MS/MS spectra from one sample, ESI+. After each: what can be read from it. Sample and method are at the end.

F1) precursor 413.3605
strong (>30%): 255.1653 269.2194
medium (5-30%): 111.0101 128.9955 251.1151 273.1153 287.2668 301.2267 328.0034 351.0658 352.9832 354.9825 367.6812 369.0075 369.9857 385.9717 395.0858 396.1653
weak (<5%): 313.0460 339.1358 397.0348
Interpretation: Best ion formula, uncertain: C25H49O4+. This scan alone may not settle the call. Some main peaks are unassigned, so the spectrum may be mixed. Retention 1.8 min.

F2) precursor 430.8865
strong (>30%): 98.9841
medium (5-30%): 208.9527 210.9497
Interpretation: Likely inorganic or metal-containing ion. (p = 0.80). Retention 2.2 min.

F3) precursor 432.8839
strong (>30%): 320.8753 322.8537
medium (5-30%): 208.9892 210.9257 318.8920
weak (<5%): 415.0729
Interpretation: Likely inorganic or metal-containing ion. (p = 0.80). Retention 2.2 min.

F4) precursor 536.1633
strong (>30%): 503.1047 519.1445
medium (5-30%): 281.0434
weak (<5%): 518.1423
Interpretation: Likely siloxane background ion. This scan alone may not settle the call. (p = 0.93). Retention 1.4 min.

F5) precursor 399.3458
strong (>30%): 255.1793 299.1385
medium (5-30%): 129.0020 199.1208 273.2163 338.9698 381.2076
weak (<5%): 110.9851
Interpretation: Best ion formula, uncertain: C24H47O4+. This scan alone may not settle the call. Some main peaks are unassigned, so the spectrum may be mixed. Retention 1.6 min.

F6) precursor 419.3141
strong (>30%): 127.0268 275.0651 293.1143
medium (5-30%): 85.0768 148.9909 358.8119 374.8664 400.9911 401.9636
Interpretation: Best ion formula, uncertain: C26H43O4+. This scan alone may not settle the call. Some main peaks are unassigned, so the spectrum may be mixed. Retention 1.2 min.

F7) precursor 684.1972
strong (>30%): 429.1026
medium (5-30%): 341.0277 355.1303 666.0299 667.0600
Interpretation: Likely siloxane background ion. This scan alone may not settle the call. (p = 0.93). Retention 1.8 min.

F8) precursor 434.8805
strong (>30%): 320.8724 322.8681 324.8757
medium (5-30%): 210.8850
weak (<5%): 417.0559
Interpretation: Likely inorganic or metal-containing ion. (p = 0.80). Retention 1.5 min.

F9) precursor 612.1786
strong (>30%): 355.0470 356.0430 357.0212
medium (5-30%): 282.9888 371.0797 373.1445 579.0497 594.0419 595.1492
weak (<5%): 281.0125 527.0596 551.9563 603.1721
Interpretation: Likely siloxane background ion. This scan alone may not settle the call. (p = 0.91). Retention 1.7 min.

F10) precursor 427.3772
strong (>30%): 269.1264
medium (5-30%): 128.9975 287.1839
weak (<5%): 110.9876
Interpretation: The ion is C26H51O4+. This scan alone may not settle the call. Some main peaks are unassigned, so the spectrum may be mixed. Retention 1.5 min.

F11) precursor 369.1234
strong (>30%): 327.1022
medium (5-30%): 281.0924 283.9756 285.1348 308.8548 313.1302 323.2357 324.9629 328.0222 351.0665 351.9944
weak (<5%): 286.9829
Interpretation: Best ion formula, uncertain: C21H22O4P+. This scan alone may not settle the call. Some main peaks are unassigned, so the spectrum may be mixed. Retention 1.8 min.

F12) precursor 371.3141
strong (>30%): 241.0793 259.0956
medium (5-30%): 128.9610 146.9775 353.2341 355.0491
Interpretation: The ion is C22H43O4+. This scan alone may not settle the call. Some main peaks are unassigned, so the spectrum may be mixed. Retention 1.3 min.

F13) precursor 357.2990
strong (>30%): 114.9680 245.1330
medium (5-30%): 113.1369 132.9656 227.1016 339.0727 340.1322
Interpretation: Best ion formula, uncertain: C21H41O4+. This scan alone may not settle the call. Some main peaks are unassigned, so the spectrum may be mixed. Retention 2.2 min.

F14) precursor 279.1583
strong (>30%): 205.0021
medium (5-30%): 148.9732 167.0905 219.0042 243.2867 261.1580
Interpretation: Best ion formula, uncertain: C16H23O4+. This scan alone may not settle the call. Some main peaks are unassigned, so the spectrum may be mixed. Retention 1.4 min.

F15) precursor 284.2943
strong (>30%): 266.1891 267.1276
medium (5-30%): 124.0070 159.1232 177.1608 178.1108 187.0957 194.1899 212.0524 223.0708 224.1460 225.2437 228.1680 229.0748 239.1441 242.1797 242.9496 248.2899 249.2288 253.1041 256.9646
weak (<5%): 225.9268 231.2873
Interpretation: Best ion formula, uncertain: C18H38NO+. Some main peaks are unassigned, so the spectrum may be mixed. Retention 1.6 min.

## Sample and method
Organism: Homo sapiens
MS platform: LTQ Orbitrap Velos
Extract: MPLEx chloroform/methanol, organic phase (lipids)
Time: 48 h
Material: cultured lung cells, lipid extract
Treatment: pandemic H1N1 influenza virus (Cal04)
Method: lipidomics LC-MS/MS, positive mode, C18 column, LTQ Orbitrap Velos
Strain: Calu-3
Data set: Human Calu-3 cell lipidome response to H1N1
